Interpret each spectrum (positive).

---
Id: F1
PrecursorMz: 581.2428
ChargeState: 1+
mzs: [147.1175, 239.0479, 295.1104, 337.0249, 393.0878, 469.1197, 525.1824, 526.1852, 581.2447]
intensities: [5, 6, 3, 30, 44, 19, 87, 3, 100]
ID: Neutral losses: C4H8 to 525.1824. Low-mass fragments fit 147.1175 C11H15+. It comes off at 8.0 min.

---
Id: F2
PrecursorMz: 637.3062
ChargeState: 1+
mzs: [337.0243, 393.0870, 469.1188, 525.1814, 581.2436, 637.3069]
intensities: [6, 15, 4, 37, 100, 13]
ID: Tentative composition C33H51O8P2+. Another ion of the same compound would help confirm this. It comes off at 8.0 min.
Peak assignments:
- 637.3069 C33H51O8P2+ precursor
- 581.2436 C29H43O8P2+ (loss of C4H8)
- 525.1814 C25H35O8P2+
- 469.1188 C21H27O8P2+
- 393.0870 C15H23O8P2+
- 337.0243 C11H15O8P2+

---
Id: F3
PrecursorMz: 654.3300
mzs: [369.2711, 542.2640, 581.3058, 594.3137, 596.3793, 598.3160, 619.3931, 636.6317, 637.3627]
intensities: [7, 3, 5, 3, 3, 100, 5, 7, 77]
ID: Tentative composition C33H54NO8P2+. A better scan would help confirm this. It comes off at 8.2 min.

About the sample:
Mass spectrometer: LTQ Velos ETD
Study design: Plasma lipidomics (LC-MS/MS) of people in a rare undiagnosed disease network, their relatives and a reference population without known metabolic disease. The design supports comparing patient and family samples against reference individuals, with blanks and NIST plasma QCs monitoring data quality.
Run type: pooled QC
Method: LC-MS/MS lipidomics positive mode
Title: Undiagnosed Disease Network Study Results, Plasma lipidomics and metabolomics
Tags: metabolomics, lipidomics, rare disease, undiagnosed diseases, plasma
